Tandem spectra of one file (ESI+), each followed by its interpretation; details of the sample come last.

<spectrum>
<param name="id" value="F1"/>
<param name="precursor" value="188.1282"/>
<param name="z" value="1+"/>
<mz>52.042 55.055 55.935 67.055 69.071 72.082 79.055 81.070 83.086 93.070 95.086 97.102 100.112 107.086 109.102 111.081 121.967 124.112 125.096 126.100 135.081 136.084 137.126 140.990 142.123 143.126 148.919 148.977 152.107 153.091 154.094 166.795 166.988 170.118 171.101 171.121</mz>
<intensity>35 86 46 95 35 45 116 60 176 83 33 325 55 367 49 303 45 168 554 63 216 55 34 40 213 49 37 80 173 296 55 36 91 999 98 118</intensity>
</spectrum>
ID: Tentatively 9-amino-9-oxononanoic acid, NC(=O)CCCCCCCC(=O)O (C9H17NO3, [M+H]+). tR 2.4 min.
Chance of each structure for C9H17NO3 [M+H]+: 9-amino-9-oxononanoic acid, NC(=O)CCCCCCCC(=O)O, p=51%; 8-amino-7-oxononanoic acid, CC(N)C(=O)CCCCCC(=O)O, p=7%; 8-amino-2-methyl-8-oxooctanoic acid, CC(CCCCCC(N)=O)C(=O)O, p=5%; something else, p=37%
Peak formulas, by exact mass: m/z 171.101 C9H15O3+ loss of NH3; m/z 170.118 C9H16NO2+ loss of H2O; m/z 153.091 C9H13O2+ loss of H2O + NH3; m/z 152.107 C9H14NO+ loss of 2 H2O; m/z 142.123 C8H16NO+ loss of CH2O2; m/z 135.081 C9H11O+ loss of 2 H2O + NH3; m/z 125.096 C8H13O+ loss of CH5NO2; m/z 124.112 C8H14N+ loss of CH2O2 + H2O; m/z 111.081 C7H11O+ loss of C2H7NO2; m/z 109.102 C8H13+ loss of CH5NO3; m/z 107.086 C8H11+ loss of CH7NO3; m/z 100.112 C6H14N+ loss of C3H4O3; m/z 97.102 C7H13+ loss of C2H5NO3; m/z 93.070 C7H9+ loss of C2H9NO3; m/z 83.086 C6H11+; m/z 81.070 C6H9+; m/z 79.055 C6H7+; m/z 72.082 C4H10N+; m/z 67.055 C5H7+; m/z 55.055 C4H7+

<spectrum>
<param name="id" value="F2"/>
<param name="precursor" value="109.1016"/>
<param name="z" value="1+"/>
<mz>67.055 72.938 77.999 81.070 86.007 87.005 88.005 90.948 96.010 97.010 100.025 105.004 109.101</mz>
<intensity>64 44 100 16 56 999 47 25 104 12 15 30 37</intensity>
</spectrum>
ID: The ion is C8H13+. A better scan would help confirm this. Some main peaks are unassigned, so the spectrum may be mixed. tR 2.4 min.

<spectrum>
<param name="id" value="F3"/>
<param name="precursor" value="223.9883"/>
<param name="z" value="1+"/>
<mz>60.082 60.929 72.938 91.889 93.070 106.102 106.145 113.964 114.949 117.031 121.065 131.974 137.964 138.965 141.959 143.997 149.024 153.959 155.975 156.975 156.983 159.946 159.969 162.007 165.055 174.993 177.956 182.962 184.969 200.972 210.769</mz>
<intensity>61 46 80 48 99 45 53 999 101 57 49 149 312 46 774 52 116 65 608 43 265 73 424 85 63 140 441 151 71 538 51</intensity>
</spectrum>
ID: Reads as inorganic or metal-containing ion. tR 2.5 min.

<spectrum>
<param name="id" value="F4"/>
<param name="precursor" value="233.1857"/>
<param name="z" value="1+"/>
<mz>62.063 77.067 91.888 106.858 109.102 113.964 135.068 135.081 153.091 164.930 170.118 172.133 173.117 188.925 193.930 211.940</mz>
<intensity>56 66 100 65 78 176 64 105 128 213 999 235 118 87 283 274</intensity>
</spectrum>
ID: Best ion formula, uncertain: C11H25N2O3+. Another ion of the same compound would help confirm this. tR 2.5 min.
Peak formulas, by exact mass: m/z 173.117 C9H17O3+ loss of C2H8N2; m/z 172.133 C9H18NO2+ loss of C2H7NO; m/z 170.118 C9H16NO2+ loss of C2H9NO; m/z 109.102 C8H13+

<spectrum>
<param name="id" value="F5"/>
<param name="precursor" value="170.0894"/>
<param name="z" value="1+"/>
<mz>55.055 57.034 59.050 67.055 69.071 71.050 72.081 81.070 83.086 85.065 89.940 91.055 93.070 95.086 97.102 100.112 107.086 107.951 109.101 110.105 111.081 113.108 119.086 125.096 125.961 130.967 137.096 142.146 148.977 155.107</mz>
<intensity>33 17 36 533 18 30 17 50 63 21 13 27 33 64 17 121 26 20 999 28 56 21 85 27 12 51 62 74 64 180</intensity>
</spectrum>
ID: Best ion formula, uncertain: C9H13O3+. What was isolated is the M+1 isotope of that ion. tR 2.5 min.

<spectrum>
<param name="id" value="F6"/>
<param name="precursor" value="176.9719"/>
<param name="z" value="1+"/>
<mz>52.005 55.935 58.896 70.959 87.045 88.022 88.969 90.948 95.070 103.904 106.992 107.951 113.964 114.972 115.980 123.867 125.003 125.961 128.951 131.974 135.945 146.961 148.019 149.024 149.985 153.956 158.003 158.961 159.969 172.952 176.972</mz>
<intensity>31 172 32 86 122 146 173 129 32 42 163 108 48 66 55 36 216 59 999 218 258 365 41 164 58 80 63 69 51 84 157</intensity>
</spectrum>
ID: Reads as inorganic or metal-containing ion. tR 2.5 min.

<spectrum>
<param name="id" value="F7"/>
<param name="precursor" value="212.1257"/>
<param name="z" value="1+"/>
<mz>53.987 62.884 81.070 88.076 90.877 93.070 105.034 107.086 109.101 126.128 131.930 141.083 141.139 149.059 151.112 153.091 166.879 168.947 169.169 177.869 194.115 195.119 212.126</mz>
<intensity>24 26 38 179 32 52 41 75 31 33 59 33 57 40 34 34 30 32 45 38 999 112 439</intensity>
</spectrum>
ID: Losses from the precursor: H2O to 194.115. Tentative formulas, best first: C9H19NNaO3+ (55% of fragment height). tR 2.6 min.

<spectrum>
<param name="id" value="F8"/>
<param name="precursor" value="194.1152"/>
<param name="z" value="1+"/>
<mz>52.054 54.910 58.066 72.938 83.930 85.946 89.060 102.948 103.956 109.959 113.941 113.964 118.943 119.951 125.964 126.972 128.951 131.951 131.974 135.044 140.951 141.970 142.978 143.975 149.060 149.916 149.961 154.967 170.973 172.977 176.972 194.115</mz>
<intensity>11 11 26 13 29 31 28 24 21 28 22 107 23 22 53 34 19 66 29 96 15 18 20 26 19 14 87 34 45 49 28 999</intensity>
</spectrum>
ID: Reads as inorganic or metal-containing ion. A better scan would help confirm this. tR 2.6 min.

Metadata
Instrument: Q Exactive
Study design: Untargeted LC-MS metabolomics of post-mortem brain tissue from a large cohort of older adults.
Sample metadata: run type: blank
Data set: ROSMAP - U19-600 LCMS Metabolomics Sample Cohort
